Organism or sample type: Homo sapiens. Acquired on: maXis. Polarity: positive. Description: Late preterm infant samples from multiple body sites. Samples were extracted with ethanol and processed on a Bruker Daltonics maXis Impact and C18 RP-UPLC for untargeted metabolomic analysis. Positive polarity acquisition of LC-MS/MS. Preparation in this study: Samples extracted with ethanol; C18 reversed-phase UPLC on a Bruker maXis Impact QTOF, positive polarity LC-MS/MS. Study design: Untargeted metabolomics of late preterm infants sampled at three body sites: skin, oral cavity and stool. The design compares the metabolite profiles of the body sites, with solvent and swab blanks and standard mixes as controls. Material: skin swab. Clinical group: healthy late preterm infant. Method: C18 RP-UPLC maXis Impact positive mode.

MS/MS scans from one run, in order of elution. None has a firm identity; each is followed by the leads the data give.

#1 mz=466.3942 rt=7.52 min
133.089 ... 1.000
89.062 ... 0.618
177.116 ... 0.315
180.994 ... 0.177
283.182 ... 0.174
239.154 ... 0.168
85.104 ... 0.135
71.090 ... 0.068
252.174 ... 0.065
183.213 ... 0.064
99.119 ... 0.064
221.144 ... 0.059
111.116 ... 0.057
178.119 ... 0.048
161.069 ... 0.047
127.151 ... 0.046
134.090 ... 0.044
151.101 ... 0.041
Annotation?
Small ions: 111.116 C8H15+, 99.119 C7H15+.

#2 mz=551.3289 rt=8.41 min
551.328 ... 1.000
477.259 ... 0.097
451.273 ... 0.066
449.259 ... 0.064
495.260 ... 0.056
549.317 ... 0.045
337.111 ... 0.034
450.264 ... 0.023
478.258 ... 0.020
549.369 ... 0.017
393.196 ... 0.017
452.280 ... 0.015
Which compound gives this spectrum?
Ion C33H44FN2O4+, likely [M+H]+ of C33H43FN2O4; structure open. This scan alone may not settle the call.
Peak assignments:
  551.328 = precursor
  477.259 = C29H34FN2O3+ (C4H10O lost)
  393.196 = C24H26FN2O2+
Candidates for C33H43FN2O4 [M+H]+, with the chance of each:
  Cc1nc2c(cc(C3CCC(C)(C)CC3)n2C)c(-c2cc(F)c3c(c2C)CCCO3)c1C(OC(C)(C)C)C(=O)O (0.27)
  something else (0.73)

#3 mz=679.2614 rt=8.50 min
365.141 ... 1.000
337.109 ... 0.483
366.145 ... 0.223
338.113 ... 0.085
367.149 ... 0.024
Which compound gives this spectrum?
Candidate ion formulas, none certain: C33H43O15+ 0.44.

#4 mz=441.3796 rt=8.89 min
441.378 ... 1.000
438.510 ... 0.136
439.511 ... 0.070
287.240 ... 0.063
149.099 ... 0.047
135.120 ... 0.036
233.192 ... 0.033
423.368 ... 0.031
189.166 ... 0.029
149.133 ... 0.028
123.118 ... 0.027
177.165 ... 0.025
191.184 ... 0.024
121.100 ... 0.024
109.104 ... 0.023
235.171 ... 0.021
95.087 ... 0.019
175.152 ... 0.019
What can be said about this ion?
Precursor loses H2O to 423.368. Small ions: 149.133 C11H17+, 123.118 C9H15+, 95.087 C7H11+.

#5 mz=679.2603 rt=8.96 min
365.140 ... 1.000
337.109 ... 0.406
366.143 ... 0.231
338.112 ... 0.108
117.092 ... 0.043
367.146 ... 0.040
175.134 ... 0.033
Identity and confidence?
Candidate ion formulas, none certain: C33H43O15+ 0.50. Top candidate: [M+H]+ of C33H42O15. Under C33H43O15+: main product ions: 365.140 C22H21O5+, 337.109 C20H17O5+, 117.092 C6H13O2+.

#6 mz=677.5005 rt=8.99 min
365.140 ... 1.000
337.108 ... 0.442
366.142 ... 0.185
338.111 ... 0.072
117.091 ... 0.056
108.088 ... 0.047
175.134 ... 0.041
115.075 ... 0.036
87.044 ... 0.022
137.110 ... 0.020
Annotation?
Ion formula probably C37H70N2NaO7+. This scan alone may not settle the call.

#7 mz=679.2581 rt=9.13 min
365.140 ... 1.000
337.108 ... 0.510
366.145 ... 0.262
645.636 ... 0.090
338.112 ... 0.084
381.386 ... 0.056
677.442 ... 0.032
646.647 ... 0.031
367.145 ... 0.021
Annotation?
Candidate ion formulas, none certain: C33H43O15+ 0.35; C31H44NaO15+ 0.17; C40H39O10+ 0.08.

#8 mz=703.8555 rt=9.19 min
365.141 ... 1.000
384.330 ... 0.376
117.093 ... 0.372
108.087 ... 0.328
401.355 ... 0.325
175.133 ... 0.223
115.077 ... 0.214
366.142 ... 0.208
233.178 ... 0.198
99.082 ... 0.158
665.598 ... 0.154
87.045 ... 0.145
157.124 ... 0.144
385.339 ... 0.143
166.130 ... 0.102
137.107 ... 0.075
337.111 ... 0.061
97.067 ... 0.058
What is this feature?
Small ions: 115.077 C6H11O2+, 99.082 C6H11O+, 87.045 C4H7O2+.

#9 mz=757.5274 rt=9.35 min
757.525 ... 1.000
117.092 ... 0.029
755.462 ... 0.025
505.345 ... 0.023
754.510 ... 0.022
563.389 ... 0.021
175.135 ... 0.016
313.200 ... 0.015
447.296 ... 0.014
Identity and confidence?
Ion formula probably C42H75N2NaO6P+. Another ion of the same compound would help confirm this.
Peak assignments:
  757.525 = precursor
  117.092 = C6H13O2+

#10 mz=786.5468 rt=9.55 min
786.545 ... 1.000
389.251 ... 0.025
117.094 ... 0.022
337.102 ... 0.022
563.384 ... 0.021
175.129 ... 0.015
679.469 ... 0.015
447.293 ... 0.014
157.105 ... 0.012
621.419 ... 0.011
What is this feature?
Ion formula probably C44H78NNaO7P+. Another ion of the same compound would help confirm this.

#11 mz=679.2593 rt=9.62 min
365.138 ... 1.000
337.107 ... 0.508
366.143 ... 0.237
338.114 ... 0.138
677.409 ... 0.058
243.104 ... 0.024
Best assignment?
Candidate ion formulas, none certain: C33H43O15+ 0.36; C31H44NaO15+ 0.09.

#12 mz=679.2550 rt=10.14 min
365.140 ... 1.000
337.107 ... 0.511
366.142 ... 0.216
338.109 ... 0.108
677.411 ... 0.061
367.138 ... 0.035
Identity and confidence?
Candidate ion formulas, none certain: C40H39O10+ 0.12.

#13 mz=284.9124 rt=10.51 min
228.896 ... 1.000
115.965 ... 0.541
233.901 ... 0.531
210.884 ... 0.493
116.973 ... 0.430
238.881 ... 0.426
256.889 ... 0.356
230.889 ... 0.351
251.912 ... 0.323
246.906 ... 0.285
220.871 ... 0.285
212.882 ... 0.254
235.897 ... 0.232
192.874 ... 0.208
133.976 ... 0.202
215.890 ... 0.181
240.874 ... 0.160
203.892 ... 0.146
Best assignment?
Likely inorganic or metal-containing ion.

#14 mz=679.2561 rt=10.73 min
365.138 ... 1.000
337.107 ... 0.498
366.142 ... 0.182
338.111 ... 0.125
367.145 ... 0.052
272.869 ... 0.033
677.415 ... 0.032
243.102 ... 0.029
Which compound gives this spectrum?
Candidate ion formulas, none certain: C33H43O15+ 0.26; C31H44NaO15+ 0.16; C40H39O10+ 0.14.

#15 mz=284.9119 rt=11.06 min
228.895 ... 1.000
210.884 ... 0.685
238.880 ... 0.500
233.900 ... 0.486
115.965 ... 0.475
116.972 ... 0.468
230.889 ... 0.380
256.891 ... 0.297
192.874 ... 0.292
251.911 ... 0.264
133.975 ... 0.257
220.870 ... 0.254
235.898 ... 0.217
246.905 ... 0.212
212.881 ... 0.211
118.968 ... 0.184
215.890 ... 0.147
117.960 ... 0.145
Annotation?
Likely inorganic or metal-containing ion.

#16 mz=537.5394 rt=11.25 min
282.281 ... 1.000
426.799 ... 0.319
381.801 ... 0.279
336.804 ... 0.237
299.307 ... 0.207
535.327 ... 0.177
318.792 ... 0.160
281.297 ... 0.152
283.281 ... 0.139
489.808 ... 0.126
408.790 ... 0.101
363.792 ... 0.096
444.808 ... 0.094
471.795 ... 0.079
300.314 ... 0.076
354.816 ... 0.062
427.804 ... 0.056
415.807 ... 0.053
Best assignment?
[M+H]+ of C34H68N2O2; a weak lead is N-[2-(hexadecanoylamino)ethyl]hexadecanamide, CCCCCCCCCCCCCCCC(=O)NCCNC(=O)CCCCCCCCCCCCCCC or something close to it. Some main peaks are unassigned, so the spectrum may be mixed.

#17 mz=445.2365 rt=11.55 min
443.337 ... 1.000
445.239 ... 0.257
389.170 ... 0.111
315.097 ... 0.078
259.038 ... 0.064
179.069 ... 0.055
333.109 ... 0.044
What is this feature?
Ion formula probably C20H39NaO7P+. This scan alone may not settle the call. Some main peaks are unassigned, so the spectrum may be mixed.

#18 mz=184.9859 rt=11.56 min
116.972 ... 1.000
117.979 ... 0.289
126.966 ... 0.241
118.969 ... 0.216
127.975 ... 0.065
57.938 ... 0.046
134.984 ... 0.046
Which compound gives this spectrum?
Likely inorganic or metal-containing ion.

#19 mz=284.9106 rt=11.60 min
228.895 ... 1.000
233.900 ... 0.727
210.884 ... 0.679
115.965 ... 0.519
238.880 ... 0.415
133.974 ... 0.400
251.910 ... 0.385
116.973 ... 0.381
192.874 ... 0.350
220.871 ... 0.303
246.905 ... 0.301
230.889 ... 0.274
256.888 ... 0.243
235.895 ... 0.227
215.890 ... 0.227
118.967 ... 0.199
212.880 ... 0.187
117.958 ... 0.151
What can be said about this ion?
Likely inorganic or metal-containing ion.

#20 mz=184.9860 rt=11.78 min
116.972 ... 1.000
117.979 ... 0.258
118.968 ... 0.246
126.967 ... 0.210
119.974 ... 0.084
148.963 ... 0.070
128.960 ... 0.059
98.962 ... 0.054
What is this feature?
Likely inorganic or metal-containing ion.

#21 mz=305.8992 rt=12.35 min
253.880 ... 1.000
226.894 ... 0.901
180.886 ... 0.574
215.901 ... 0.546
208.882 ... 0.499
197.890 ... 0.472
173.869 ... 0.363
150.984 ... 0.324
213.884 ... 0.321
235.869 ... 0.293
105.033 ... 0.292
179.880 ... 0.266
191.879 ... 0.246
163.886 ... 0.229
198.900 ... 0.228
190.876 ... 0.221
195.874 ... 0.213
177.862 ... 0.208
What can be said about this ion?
Likely inorganic or metal-containing ion.

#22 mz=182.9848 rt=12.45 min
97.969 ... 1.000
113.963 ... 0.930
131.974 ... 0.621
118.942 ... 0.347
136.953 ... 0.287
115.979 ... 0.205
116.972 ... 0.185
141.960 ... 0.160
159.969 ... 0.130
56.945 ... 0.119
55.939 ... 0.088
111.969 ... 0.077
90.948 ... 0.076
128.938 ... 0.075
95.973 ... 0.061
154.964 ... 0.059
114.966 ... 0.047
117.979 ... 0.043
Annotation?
Likely inorganic or metal-containing ion.
